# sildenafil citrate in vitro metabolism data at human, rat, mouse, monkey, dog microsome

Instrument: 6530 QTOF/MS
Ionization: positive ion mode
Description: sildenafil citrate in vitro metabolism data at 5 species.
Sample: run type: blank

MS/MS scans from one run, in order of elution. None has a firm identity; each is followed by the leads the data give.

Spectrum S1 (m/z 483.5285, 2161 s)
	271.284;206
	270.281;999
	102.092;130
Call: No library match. Tentative formulas, best first: C31H67N2O+ 0.18.

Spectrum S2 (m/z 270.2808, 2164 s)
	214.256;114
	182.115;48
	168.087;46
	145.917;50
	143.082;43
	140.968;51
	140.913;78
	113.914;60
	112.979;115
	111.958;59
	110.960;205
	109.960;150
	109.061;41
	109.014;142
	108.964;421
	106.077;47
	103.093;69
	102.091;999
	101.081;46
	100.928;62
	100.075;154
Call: Best ion formula, uncertain: C17H36NO+. Another ion of the same compound would help confirm this.

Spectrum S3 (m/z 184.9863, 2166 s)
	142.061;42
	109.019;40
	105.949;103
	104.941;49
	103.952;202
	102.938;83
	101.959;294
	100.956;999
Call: Reads as inorganic or metal-containing ion.

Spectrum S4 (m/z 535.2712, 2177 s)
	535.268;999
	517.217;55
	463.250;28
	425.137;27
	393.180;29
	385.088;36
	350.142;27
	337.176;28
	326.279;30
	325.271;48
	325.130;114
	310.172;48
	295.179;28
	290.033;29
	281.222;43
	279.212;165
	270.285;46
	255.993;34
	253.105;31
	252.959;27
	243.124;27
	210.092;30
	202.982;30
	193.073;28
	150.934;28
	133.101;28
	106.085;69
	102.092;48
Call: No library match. No formula scored well.

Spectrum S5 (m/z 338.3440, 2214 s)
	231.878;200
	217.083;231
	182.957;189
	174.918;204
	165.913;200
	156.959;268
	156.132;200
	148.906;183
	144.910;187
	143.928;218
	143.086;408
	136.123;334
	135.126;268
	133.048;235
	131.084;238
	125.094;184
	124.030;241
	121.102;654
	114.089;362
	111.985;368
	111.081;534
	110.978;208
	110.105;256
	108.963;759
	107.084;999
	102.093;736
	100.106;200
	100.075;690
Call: Best ion formula, uncertain: C22H44NO+. This spectrum alone may not be enough to confirm it. Some main peaks are unassigned, so the spectrum may be mixed.

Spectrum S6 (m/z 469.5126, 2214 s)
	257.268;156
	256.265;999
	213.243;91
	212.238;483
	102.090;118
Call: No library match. Tentative formulas, best first: C30H65N2O+ 0.18.

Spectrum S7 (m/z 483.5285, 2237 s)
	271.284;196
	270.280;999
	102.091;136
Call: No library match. Tentative formulas, best first: C31H67N2O+ 0.21.

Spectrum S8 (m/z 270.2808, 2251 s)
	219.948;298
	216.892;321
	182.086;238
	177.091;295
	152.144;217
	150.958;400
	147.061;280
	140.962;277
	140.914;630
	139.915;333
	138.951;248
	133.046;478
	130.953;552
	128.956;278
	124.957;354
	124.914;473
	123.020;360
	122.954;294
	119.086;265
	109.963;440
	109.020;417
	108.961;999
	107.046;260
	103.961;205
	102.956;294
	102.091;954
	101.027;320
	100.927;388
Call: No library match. No formula scored well.
